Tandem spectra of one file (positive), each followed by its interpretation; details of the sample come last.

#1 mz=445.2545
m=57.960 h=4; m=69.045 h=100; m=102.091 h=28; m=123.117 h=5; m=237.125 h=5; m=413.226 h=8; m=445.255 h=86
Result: Small ions: 102.091 C5H12NO+, 69.045 C3H5N2+. Tentative formulas, best first: C21H37N2O8+, score 0.44. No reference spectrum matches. RT = 2.6 min

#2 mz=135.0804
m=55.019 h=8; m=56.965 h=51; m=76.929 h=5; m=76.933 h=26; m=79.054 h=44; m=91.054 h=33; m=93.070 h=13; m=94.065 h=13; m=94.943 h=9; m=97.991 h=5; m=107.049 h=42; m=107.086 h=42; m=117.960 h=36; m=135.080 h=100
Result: Precursor loses CO to 107.086, C2H4 to 107.049, C2H2O to 93.070. Composition C9H11O+; not identified further. (p = 1.00). RT = 2.4 min

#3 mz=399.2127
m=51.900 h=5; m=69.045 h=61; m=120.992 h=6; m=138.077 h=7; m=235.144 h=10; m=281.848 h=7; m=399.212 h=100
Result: Small ions: 138.077 C5H8N5+, 69.045 C3H5N2+. Tentative formulas, best first: C19H31N2O7+, score 0.23. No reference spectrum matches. RT = 2.3 min

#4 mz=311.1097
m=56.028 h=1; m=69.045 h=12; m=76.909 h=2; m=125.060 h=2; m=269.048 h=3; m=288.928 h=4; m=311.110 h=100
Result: Small ions: 125.060 C7H9O2+, 69.045 C3H5N2+. No formula scored well. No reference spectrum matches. RT = 3.1 min

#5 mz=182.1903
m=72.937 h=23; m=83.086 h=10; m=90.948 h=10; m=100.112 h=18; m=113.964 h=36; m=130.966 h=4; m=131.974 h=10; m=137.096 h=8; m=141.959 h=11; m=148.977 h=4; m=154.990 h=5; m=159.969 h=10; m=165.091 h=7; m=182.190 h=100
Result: Composition C12H24N+; not identified further. RT = 2.9 min

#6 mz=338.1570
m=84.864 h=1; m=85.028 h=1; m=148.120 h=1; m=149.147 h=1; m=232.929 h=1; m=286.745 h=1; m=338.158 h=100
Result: Ion formula probably C15H25NNaO6+. This ion alone may not settle the call. RT = 3.0 min

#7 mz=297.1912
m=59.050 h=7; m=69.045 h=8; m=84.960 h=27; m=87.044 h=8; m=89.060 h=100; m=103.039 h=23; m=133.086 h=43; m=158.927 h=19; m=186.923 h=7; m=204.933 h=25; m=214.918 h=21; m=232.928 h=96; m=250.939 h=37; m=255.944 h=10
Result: Ion C13H29O7+, likely [M+H]+ of C13H28O7; structure open. Some main peaks are unassigned, so the spectrum may be mixed. RT = 2.4 min

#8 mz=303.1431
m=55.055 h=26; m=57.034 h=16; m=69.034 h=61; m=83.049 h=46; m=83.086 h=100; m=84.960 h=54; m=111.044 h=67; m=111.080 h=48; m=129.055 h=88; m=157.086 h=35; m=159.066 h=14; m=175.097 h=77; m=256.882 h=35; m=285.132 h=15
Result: Precursor loses H2O to 285.132, C6H10O4 to 157.086. Ion C14H23O7+, likely [M+H]+ of C14H22O7; structure open. (p = 0.80). RT = 2.7 min.
Ranked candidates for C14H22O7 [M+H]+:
O=C(O)CCCCCCC(=O)OC1COC2C(O)COC12 (in silico) (11%)
other (89%)

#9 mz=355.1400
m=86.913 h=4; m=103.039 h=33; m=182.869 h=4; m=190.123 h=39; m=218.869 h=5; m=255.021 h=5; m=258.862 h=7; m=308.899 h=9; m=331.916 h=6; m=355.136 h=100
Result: Small ions: 103.039 C4H7O3+. Tentative formulas, best first: C18H19N4O4+, score 0.21. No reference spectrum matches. RT = 2.3 min

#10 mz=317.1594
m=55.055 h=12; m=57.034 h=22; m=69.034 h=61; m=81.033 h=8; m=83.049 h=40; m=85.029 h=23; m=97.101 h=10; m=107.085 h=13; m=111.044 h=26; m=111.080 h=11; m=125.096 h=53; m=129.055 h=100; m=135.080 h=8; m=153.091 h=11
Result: Ion formula probably C15H25O7+. (p = 0.81). RT = 3.0 min

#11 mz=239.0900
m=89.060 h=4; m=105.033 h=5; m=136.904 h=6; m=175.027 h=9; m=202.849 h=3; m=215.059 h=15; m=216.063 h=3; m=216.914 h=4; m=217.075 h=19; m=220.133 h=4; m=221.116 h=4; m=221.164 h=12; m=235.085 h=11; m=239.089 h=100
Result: Ion formula probably C10H16NaO5+. This ion alone may not settle the call. RT = 2.8 min

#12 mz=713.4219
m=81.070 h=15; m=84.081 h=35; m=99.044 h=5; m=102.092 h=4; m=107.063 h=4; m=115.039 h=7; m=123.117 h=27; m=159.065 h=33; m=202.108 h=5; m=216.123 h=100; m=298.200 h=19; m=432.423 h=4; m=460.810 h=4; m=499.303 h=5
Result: Ion formula probably C36H61N2O12+. (p = 0.67). RT = 3.2 min

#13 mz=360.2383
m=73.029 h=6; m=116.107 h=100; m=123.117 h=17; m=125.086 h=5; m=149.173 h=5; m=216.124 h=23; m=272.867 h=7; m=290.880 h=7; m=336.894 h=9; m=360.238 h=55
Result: Ion C18H34NO6+, likely [M+H]+ of C18H33NO6; structure open. A better scan would help confirm this. (p = 0.86). RT = 2.1 min

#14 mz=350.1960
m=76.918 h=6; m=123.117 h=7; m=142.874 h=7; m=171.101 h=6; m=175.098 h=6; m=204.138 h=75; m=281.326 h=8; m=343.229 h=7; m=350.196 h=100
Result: Precursor loses C6H10O4 to 204.138. Small ions: 123.117 C9H15+. Tentative formulas, best first: C19H28NO5+, score 0.42. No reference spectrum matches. RT = 2.9 min

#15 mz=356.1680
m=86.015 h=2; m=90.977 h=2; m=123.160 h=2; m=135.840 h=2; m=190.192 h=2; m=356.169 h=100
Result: Composition C15H27NNaO7+; not identified further. This ion alone may not settle the call. RT = 2.5 min

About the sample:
Instrument: Q Exactive
Study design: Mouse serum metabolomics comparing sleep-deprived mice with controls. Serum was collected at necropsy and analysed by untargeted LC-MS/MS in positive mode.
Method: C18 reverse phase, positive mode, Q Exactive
Run type: blank
Data set: ONR Primary - plasma
Accession: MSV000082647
